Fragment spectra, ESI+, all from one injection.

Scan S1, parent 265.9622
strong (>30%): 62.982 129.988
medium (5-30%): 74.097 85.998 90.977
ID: Likely inorganic or metal-containing ion. Estimated probability 0.80. RT 11.6 min.

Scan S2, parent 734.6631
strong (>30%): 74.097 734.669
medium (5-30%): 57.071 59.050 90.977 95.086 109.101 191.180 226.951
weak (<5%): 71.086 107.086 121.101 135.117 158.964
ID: A weak lead: Cer 44:0;O4, C44H89NO5, [M+Na]+. This ion alone may not settle the call. Estimated probability 0.65. RT 11.6 min.

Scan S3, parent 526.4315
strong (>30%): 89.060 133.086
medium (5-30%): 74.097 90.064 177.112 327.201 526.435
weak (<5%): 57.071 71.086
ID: Tentative composition C27H60NO8+. Estimated probability 0.62. RT 11.7 min.

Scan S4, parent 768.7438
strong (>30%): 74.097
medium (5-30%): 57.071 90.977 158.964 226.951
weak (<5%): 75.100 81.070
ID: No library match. No confident formula. By mass alone: 74.097 C4H12N+, 57.071 C4H9+. RT 11.7 min.

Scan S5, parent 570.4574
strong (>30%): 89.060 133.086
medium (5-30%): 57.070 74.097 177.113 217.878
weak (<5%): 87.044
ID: C29H64NO9+; most likely C29H60O9 as [M+NH4]+. No structure assigned. Likely class: Organooxygen compounds. Estimated probability 0.70. RT 11.7 min.
Structure candidates for C29H60O9 [M+NH4]+, most likely first: CCCCCCCCCCCCCOCCOCCOCCOCCOCCOCCOCCOCCO: 0.19; not listed: 0.81

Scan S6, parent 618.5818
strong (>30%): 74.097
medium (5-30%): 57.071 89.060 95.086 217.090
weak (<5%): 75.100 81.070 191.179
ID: Tentative composition C40H76NO3+. Estimated probability 0.56. RT 11.7 min.

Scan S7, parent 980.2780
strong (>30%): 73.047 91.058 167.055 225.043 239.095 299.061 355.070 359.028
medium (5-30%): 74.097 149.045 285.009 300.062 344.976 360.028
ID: Likely siloxane background ion. Estimated probability 0.95. RT 11.7 min.

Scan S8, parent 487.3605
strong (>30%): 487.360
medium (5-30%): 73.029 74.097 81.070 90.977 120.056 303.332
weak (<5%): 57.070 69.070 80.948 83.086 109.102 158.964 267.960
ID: Composition C25H52NaO7+; not identified further. This ion alone may not settle the call. RT 11.7 min.

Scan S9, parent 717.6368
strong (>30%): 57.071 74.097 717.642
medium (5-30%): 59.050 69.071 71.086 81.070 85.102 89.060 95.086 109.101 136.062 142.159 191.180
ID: Composition C44H86NaO5+; not identified further. This ion alone may not settle the call. Estimated probability 0.97. RT 11.7 min.

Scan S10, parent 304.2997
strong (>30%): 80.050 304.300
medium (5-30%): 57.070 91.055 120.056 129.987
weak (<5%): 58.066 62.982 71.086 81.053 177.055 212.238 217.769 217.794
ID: [M]+ of C21H38N; probably Cetylpyridinium, CCCCCCCCCCCCCCCC[n+]1ccccc1 or a near isomer. Likely class: Pyridines and derivatives. Estimated probability 0.90. RT 11.7 min.
Structure candidates for C21H38N [M]+, most likely first: Cetylpyridinium, CCCCCCCCCCCCCCCC[n+]1ccccc1: 0.90; not listed: 0.10

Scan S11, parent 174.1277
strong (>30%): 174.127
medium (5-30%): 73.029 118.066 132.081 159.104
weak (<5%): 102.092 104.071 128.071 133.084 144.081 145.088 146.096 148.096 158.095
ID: C12H16N+; most likely C12H15N as [M+H]+. No structure assigned. A better scan would help confirm this. Estimated probability 0.88. RT 11.7 min.
Structure candidates for C12H15N [M+H]+, most likely first: 2,2,4-Trimethyl-1,2-dihydroquinoline, CC1=CC(C)(C)Nc2ccccc21: 0.39; 2,3,3a,4,5,6-hexahydro-1H-benzo[de]quinoline, c1cc2c3c(c1)NCCC3CCC2: 0.03; not listed: 0.58

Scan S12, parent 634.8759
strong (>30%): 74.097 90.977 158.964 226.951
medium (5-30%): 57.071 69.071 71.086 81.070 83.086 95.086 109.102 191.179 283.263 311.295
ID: Likely inorganic or metal-containing ion. A better scan would help confirm this. Estimated probability 0.78. RT 11.7 min.

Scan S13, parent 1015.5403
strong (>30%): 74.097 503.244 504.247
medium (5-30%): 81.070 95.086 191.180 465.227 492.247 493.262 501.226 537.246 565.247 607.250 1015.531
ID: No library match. No confident formula. By mass alone: 95.086 C7H11+, 81.070 C6H9+, 74.097 C4H12N+. RT 11.7 min.

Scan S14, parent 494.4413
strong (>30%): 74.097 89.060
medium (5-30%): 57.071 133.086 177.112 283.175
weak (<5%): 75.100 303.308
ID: Tentative composition C27H60NO6+. Estimated probability 0.81. RT 11.7 min.

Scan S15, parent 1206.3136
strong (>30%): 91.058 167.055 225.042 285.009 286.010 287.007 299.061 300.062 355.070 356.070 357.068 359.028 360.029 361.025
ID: Likely siloxane background ion. Estimated probability 0.95. RT 11.7 min.

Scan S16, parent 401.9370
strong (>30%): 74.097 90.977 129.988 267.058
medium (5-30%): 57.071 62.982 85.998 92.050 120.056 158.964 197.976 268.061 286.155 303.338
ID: Likely inorganic or metal-containing ion. A better scan would help confirm this. Estimated probability 0.78. RT 11.7 min.

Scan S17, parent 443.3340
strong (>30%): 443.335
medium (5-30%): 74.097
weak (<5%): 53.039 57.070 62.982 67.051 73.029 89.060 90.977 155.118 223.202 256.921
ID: Composition C23H48NaO6+; not identified further. This ion alone may not settle the call. RT 11.7 min.

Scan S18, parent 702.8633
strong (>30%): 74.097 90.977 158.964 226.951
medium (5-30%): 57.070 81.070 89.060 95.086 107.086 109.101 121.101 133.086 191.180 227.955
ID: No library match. No confident formula. By mass alone: 109.101 C8H13+, 107.086 C8H11+, 95.086 C7H11+, 89.060 C4H9O2+, 81.070 C6H9+, 74.097 C4H12N+, 57.070 C4H9+. Commonly read as 89.060 (polyethylene glycol unit), though other structures fit. RT 11.7 min.

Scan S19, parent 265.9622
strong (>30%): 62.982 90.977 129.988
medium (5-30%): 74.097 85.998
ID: Likely inorganic or metal-containing ion. Estimated probability 0.80. RT 11.7 min.

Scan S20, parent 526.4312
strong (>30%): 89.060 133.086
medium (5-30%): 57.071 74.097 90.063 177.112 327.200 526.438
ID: Tentative composition C27H60NO8+. Estimated probability 0.62. RT 11.7 min.

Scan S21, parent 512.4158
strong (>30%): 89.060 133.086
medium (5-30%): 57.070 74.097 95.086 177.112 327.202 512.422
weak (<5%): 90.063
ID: Tentative composition C26H58NO8+. Likely class: Organooxygen compounds. Estimated probability 0.89. RT 11.8 min.

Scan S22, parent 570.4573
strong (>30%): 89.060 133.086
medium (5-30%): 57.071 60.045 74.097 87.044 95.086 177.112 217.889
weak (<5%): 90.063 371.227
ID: Tentative composition C29H64NO9+. Likely class: Organooxygen compounds. Estimated probability 0.83. RT 11.8 min.
Structure candidates for C29H60O9 [M+NH4]+, most likely first: CCCCCCCCCCCCCOCCOCCOCCOCCOCCOCCOCCOCCO: 0.19; not listed: 0.81

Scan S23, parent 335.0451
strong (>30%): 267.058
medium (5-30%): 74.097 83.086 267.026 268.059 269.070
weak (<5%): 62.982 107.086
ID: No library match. No confident formula. By mass alone: 83.086 C6H11+, 74.097 C4H12N+. RT 11.8 min.

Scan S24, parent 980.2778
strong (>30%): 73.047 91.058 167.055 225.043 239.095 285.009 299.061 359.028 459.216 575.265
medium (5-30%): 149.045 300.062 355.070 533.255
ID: Likely siloxane background ion. Estimated probability 0.95. RT 11.8 min.

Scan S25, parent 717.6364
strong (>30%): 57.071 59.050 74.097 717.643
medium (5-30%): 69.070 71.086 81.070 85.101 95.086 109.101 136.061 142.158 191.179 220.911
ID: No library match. No confident formula. By mass alone: 109.101 C8H13+, 95.086 C7H11+, 85.101 C6H13+, 81.070 C6H9+, 74.097 C4H12N+, 71.086 C5H11+, 69.070 C5H9+, 57.071 C4H9+. RT 11.8 min.

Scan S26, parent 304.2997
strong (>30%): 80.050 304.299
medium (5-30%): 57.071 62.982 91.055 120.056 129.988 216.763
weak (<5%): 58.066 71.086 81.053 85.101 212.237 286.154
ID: Tentatively Cetylpyridinium, CCCCCCCCCCCCCCCC[n+]1ccccc1 or a related isomer (C21H38N, [M]+). Estimated probability 0.62. RT 11.8 min.
Structure candidates for C21H38N [M]+, most likely first: Cetylpyridinium, CCCCCCCCCCCCCCCC[n+]1ccccc1: 0.62; not listed: 0.38

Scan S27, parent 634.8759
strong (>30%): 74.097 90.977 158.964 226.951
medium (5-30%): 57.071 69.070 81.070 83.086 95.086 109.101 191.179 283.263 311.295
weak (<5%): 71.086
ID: Likely inorganic or metal-containing ion. A better scan would help confirm this. Estimated probability 0.78. RT 11.8 min.

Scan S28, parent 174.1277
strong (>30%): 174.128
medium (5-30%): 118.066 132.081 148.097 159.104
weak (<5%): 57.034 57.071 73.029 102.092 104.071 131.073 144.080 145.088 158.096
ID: Likely 2,2,4-Trimethyl-1,2-dihydroquinoline, CC1=CC(C)(C)Nc2ccccc21 (C12H15N, [M+H]+). Estimated probability 0.73. RT 11.8 min.
Structure candidates for C12H15N [M+H]+, most likely first: 2,2,4-Trimethyl-1,2-dihydroquinoline, CC1=CC(C)(C)Nc2ccccc21: 0.73; not listed: 0.27

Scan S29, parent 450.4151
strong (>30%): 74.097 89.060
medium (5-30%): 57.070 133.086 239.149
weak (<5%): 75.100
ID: Tentative composition C25H56NO5+. Estimated probability 0.66. RT 11.8 min.

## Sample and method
Source given for the study: environmental samples
Acquired on: Q Exactive HF
Preparation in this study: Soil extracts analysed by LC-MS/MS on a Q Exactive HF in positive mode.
Material: forest soil
Setting: forest
Method: positive mode LC-MS/MS, Q Exactive HF
Project: Tuebingen Forest Soil Meta-Metabolome
